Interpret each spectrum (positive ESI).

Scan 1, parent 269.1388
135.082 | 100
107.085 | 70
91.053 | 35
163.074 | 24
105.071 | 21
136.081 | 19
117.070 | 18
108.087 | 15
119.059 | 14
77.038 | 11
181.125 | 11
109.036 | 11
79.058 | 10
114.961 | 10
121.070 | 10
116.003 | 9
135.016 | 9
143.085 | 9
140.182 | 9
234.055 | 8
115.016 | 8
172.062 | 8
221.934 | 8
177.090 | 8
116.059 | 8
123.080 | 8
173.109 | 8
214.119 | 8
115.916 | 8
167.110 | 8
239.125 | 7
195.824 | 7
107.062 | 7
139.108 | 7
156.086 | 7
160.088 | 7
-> Best ion formula, uncertain: C14H21O5+. Elutes at 340 s.

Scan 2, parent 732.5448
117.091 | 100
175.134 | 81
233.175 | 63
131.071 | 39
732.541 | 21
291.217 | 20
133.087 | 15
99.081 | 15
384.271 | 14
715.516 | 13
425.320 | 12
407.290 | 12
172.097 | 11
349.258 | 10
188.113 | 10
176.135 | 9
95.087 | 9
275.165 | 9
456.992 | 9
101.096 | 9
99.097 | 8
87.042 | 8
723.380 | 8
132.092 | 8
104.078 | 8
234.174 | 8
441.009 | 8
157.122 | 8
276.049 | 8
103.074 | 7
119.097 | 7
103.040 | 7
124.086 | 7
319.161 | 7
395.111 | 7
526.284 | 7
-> [M+NH4]+ of C36H74O13; probably PPG (12), CC(O)COC(C)COC(C)COC(C)COC(C)COC(C)COC(C)COC(C)COC(C)COC(C)COC(C)COC(C)CO or a near isomer. Elutes at 364 s.
Annotated peaks: 95.087: C7H11+; 99.081: C6H11O+; 101.096: C6H13O+; 103.040: C4H7O3+; 103.074: C5H11O2+; 117.091: C6H13O2+; 131.071: C6H11O3+; 133.087: C6H13O3+; 157.122: C9H17O2+; 172.097: C8H14NO3+; 175.134: C9H19O3+; 233.175: C12H25O4+; 275.165: C17H23O3+; 291.217: C15H31O5+; 349.258: C18H37O6+; 384.271: C28H34N+; 715.516: C36H75O13+ loss of NH3; 732.541: precursor
Chance of each structure for C36H74O13 [M+NH4]+: PPG (12), CC(O)COC(C)COC(C)COC(C)COC(C)COC(C)COC(C)COC(C)COC(C)COC(C)COC(C)COC(C)CO (0.43); something else (0.57)

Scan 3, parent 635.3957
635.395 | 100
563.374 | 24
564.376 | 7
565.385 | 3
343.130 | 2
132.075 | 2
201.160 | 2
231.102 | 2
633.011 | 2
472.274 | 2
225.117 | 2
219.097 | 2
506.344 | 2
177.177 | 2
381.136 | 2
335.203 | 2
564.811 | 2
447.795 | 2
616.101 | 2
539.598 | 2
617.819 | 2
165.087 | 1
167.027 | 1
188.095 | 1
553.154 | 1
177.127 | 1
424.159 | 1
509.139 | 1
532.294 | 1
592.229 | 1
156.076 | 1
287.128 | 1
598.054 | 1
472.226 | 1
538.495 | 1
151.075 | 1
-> Best ion formula, uncertain: C30H60NaO12+. This ion alone may not settle the call. Elutes at 331 s.
Annotated peaks: 151.075: C9H11O2+; 231.102: C14H15O3+; 287.128: C17H19O4+; 335.203: C23H27O2+; 381.136: C13H26NaO11+; 563.374: C27H56NaO10+ loss of C3H4O2; 635.395: precursor

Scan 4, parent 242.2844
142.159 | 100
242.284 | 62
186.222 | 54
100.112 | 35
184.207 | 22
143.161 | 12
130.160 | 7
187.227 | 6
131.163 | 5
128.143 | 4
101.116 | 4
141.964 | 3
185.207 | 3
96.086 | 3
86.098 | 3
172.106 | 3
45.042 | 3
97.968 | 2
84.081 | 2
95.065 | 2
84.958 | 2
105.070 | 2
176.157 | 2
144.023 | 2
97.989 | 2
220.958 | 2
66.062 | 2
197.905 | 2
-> [M]+ of C16H36N; best candidate, uncertain: Tetrabutylammonium, CCCC[N+](CCCC)(CCCC)CCCC. Likely class: Organonitrogen compounds. Elutes at 290 s.
Annotated peaks: 100.112: C6H14N+; 130.160: C8H20N+; 142.159: C9H20N+; 184.207: C12H26N+ loss of C4H10; 186.222: C12H28N+ loss of C4H8; 242.284: precursor
Chance of each structure for C16H36N [M]+: Tetrabutylammonium, CCCC[N+](CCCC)(CCCC)CCCC (0.59); something else (0.41)

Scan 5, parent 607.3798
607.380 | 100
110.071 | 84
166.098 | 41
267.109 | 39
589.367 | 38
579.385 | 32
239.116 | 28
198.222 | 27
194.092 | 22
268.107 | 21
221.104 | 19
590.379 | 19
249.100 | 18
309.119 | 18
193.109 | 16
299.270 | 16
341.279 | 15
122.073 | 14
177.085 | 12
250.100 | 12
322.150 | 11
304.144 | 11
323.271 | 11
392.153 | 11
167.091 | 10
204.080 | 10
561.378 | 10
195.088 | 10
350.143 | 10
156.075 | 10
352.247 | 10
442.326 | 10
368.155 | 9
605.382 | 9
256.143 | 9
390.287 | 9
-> Losses from the precursor: H2O to 589.367, CO to 579.385, CH2O2 to 561.378. Elutes at 324 s.

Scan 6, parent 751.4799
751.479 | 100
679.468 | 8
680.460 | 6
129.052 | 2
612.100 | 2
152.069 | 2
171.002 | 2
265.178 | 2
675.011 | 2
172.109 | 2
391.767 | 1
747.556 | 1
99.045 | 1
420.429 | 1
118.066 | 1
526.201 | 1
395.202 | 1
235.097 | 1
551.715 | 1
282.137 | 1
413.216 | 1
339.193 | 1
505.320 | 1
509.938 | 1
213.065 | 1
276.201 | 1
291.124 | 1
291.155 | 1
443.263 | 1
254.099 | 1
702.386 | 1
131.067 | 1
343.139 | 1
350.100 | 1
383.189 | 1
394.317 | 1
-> Best ion formula, uncertain: C36H72NaO14+. This ion alone may not settle the call. Elutes at 364 s.

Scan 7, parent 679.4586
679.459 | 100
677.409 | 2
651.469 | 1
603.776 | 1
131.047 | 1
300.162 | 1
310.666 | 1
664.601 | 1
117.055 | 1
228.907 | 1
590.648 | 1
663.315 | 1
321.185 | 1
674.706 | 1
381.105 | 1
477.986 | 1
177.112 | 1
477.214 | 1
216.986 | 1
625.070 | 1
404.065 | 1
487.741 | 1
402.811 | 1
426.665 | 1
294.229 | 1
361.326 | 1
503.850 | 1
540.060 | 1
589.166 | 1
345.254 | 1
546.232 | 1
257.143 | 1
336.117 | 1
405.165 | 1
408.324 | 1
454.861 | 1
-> Best ion formula, uncertain: C33H68NaO12+. This ion alone may not settle the call. Elutes at 344 s.

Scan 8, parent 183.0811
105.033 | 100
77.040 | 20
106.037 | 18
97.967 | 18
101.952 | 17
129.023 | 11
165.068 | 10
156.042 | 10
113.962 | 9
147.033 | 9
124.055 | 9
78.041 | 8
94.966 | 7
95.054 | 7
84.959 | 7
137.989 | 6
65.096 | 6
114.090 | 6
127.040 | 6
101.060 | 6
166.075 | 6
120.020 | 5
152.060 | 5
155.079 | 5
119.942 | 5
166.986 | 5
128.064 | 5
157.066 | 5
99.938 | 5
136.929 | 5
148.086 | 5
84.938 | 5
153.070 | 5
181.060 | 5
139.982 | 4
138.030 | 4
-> [M+H]+ of C13H10O; best candidate, uncertain: Benzophenone, O=C(c1ccccc1)c1ccccc1. Elutes at 345 s.
Annotated peaks: 77.040: C6H5+; 105.033: C7H5O+ loss of C6H6; 153.070: C12H9+ loss of CH2O; 157.066: C11H9O+ loss of C2H2
Chance of each structure for C13H10O [M+H]+: Benzophenone, O=C(c1ccccc1)c1ccccc1 (0.58); something else (0.42)

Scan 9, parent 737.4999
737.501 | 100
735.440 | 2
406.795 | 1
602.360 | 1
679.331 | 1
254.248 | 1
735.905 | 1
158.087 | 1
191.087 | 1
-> Best ion formula, uncertain: C36H74NaO13+. This ion alone may not settle the call. Elutes at 363 s.

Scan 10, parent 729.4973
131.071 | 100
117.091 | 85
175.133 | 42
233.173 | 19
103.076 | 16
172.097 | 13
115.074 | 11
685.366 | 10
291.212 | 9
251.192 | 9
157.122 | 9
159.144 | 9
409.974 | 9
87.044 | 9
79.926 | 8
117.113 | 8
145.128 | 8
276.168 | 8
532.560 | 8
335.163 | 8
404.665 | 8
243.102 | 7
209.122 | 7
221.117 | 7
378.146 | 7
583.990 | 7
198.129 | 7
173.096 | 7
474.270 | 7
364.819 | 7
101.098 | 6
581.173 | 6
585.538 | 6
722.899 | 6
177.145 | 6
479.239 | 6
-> Best ion formula, uncertain: C36H73O14+. Elutes at 367 s.
Annotated peaks: 87.044: C4H7O2+; 103.076: C5H11O2+; 117.091: C6H13O2+; 131.071: C6H11O3+; 157.122: C9H17O2+; 173.096: C12H13O+; 175.133: C9H19O3+; 221.117: C13H17O3+; 243.102: C15H15O3+; 291.212: C22H27+; 335.163: C22H23O3+
Chance of each structure for C36H72O14 [M+H]+: CC(O)COC(C)COC(C)COC(C)COC(C)COC(C)COC(C)COC(C)COC(C)COC(C)COC(C)COCCC(=O)O (0.21); something else (0.79)

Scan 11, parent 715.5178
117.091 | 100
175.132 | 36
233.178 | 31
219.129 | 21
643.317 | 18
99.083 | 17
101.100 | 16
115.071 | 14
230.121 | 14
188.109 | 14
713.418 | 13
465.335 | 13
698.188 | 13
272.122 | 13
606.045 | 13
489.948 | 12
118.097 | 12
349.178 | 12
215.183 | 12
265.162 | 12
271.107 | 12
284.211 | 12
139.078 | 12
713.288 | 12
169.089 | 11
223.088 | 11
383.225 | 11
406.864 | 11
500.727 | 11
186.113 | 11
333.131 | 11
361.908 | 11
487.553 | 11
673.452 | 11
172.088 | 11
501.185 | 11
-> [M+H]+ of C36H74O13; a weak lead is PPG (12), CC(O)COC(C)COC(C)COC(C)COC(C)COC(C)COC(C)COC(C)COC(C)COC(C)COC(C)COC(C)CO or something close to it. Elutes at 362 s.

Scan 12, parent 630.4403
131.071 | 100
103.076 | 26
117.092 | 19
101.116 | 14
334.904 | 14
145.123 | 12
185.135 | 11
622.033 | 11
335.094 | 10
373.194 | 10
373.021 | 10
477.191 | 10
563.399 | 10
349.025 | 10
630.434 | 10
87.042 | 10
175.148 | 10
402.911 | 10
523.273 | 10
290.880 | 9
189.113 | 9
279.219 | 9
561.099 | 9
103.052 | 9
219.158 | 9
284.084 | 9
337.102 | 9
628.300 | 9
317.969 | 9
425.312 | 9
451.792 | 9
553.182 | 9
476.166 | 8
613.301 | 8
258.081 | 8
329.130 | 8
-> Best ion formula, uncertain: C30H64NO12+. This ion alone may not settle the call. Elutes at 333 s.
Annotated peaks: 103.076: C5H11O2+; 117.092: C6H13O2+; 131.071: C6H11O3+; 145.123: C8H17O2+; 175.148: C13H19+; 189.113: C9H17O4+; 219.158: C11H23O4+; 258.081: C7H16NO9+; 425.312: C21H45O8+

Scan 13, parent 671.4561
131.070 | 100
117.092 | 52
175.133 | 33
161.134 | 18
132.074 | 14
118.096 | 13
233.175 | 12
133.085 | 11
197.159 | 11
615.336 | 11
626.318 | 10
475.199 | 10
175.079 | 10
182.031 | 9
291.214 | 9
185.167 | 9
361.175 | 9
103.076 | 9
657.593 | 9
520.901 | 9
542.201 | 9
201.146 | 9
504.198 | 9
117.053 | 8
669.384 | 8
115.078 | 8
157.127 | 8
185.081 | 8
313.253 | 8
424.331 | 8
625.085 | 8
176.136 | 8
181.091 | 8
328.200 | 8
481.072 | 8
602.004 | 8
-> Best ion formula, uncertain: C33H67O13+. Elutes at 349 s.
Annotated peaks: 103.076: C5H11O2+; 117.092: C6H13O2+; 131.070: C6H11O3+; 161.134: C12H17+; 175.133: C9H19O3+; 185.081: C9H13O4+; 233.175: C12H25O4+; 313.253: C22H33O+
Chance of each structure for C33H66O13 [M+H]+: CC(O)COC(C)COC(C)COC(C)COC(C)COC(C)COC(C)COC(C)COC(C)COC(C)COCCC(=O)O (0.38); something else (0.62)

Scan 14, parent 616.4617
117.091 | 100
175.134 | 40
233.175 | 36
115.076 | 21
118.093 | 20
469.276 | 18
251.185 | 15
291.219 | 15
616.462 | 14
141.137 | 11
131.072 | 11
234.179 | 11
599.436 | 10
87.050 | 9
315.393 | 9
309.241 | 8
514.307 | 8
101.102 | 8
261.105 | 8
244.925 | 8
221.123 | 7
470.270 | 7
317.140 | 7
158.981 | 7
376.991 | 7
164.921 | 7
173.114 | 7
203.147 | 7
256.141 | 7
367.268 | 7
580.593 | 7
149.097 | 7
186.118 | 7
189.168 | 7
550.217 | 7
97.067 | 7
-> [M+NH4]+ of C30H62O11; a weak lead is PPG (10), CC(O)COC(C)COC(C)COC(C)COC(C)COC(C)COC(C)COC(C)COC(C)COC(C)CO or something close to it. Likely class: Organooxygen compounds. Elutes at 328 s.
Annotated peaks: 115.076: C6H11O2+; 117.091: C6H13O2+; 131.072: C6H11O3+; 149.097: C10H13O+; 175.134: C9H19O3+; 233.175: C12H25O4+; 251.185: C12H27O5+; 256.141: C9H22NO7+; 309.241: C19H33O3+; 367.268: C18H39O7+; 599.436: C30H63O11+ loss of NH3; 616.462: precursor
Chance of each structure for C30H62O11 [M+NH4]+: PPG (10), CC(O)COC(C)COC(C)COC(C)COC(C)COC(C)COC(C)COC(C)COC(C)COC(C)CO (0.22); something else (0.78)

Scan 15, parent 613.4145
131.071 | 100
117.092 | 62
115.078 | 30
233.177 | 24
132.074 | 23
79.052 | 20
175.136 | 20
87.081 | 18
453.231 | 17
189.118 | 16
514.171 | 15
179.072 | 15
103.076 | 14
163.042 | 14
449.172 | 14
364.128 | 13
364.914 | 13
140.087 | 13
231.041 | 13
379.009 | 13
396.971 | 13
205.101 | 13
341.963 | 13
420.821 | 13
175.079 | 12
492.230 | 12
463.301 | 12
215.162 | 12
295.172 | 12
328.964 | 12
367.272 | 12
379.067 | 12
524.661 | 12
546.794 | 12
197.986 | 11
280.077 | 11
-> Best ion formula, uncertain: C30H61O12+. Much of the strong signal is not assigned to this ion. Elutes at 331 s.

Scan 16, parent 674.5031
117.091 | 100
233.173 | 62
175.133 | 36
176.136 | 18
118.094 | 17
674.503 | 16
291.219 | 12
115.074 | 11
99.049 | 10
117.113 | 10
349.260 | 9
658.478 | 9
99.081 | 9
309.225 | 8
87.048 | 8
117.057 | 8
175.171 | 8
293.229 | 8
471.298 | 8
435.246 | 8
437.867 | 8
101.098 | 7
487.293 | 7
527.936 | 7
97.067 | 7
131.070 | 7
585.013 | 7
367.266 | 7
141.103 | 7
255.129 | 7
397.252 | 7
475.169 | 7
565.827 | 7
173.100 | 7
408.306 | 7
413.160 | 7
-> Best ion formula, uncertain: C33H72NO12+. This ion alone may not settle the call. Elutes at 346 s.
Annotated peaks: 99.081: C6H11O+; 115.074: C6H11O2+; 117.091: C6H13O2+; 131.070: C6H11O3+; 175.133: C9H19O3+; 175.171: C10H23O2+; 233.173: C12H25O4+; 291.219: C15H31O5+; 293.229: C22H29+; 309.225: C15H33O6+; 349.260: C18H37O6+; 367.266: C25H35O2+; 658.478: C32H68NO12+ loss of CH4; 674.503: precursor

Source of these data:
Sample origin: Bacillus subtilis with Zea mays
Acquired on: maXis
Preparation in this study: Rhizosphere extracted with 80% methanol; maXis QTOF, C18 column, positive mode, 5 µL injection.
Extract: 80% methanol
Treatment: Bacillus subtilis inoculation
Method: C18 column, positive mode, maXis
Material: maize rhizosphere
Data set: 2015 10 05 BacilliInteractions
Accession: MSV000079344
